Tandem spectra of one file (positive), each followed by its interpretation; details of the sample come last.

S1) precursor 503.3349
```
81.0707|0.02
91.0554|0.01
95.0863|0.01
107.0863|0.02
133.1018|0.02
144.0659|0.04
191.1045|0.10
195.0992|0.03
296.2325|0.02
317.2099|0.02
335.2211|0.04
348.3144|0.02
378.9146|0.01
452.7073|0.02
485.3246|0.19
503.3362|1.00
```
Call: Neutral losses: H2O to 485.3246. Best ion formula, uncertain: C28H48NaO6+. Confidence 0.81. Eluted at 393 s.

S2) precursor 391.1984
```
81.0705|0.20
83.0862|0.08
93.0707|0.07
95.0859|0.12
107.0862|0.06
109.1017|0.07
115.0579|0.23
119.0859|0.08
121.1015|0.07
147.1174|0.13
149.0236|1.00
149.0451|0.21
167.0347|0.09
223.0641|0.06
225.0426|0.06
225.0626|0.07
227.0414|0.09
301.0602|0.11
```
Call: Low-mass fragments fit 149.0451 C5H9O5+, 147.1174 C11H15+, 81.0705 C6H9+. Ranked ion formulas (unconfirmed): C19H27N4O5+ (81% of fragment height). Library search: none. Eluted at 396 s.

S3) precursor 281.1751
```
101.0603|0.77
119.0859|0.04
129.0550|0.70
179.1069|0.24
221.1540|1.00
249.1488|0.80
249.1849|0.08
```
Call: Neutral losses: CH4O to 249.1488, C2H4O2 to 221.1540. Fragments: 249.1488 C15H21O3+, 221.1540 C14H21O2+, 179.1069 C11H15O2+, 129.0550 C6H9O3+, 119.0859 C9H11+, 101.0603 C5H9O2+. Ion C16H25O4+, likely [M+H]+ of C16H24O4; structure open. Confidence 0.77. Eluted at 398 s.

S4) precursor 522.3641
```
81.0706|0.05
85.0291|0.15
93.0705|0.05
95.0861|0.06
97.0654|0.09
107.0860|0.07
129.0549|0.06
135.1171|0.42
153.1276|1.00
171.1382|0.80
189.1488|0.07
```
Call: Likely Rha-C10-C10, CCCCCCCC(CC(=O)O)OC(=O)CC(CCCCCCC)OC1OC(C)C(O)C(O)C1O or a close isomer (C26H48O9, [M+NH4]+). Class: Fatty Acyls. Confidence 0.76. Eluted at 398 s.
Possible structures for C26H48O9 [M+NH4]+ (probability): Rha-C10-C10, CCCCCCCC(CC(=O)O)OC(=O)CC(CCCCCCC)OC1OC(C)C(O)C(O)C1O: 0.76 | other: 0.24

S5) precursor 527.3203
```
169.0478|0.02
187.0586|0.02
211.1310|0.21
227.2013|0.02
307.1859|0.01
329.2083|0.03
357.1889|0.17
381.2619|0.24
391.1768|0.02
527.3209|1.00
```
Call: Likely Rha-C10-C10, CCCCCCCC(CC(=O)O)OC(=O)CC(CCCCCCC)OC1OC(C)C(O)C(O)C1O or a close isomer (C26H48O9, [M+Na]+). Class: Fatty Acyls. Confidence 0.79. Eluted at 399 s.
Possible structures for C26H48O9 [M+Na]+ (probability): Rha-C10-C10, CCCCCCCC(CC(=O)O)OC(=O)CC(CCCCCCC)OC1OC(C)C(O)C(O)C1O: 0.79 | other: 0.21

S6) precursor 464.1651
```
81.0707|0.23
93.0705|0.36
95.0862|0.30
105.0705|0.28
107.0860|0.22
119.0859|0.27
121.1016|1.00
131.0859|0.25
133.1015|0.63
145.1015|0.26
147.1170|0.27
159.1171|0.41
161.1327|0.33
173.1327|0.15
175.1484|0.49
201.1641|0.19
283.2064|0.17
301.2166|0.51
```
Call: Low-mass fragments fit 159.1171 C12H15+, 133.1015 C10H13+, 121.1016 C9H13+. No confident formula. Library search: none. Eluted at 403 s.

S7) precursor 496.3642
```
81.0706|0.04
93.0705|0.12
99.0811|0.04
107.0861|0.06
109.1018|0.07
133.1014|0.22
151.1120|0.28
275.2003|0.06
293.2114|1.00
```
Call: Best ion formula, uncertain: C28H50NO6+. This ion alone may not settle the call. Confidence 0.52. Eluted at 404 s.

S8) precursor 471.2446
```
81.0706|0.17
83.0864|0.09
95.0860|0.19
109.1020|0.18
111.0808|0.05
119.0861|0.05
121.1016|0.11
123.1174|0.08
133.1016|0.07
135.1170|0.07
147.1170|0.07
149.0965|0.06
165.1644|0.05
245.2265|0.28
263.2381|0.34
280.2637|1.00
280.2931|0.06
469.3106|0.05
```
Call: Low-mass fragments fit 109.1020 C8H13+, 95.0860 C7H11+, 81.0706 C6H9+. No confident formula. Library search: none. Eluted at 408 s.

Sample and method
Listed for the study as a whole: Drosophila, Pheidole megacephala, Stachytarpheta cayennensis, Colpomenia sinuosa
Instrument: Q Exactive
Sample metadata: extract: methanol (100%); method: C18 reverse phase, positive mode, Q Exactive; material: seawater dissolved organic matter; latitude and longitude as deposited: 21.64 N, 158.07 W
Data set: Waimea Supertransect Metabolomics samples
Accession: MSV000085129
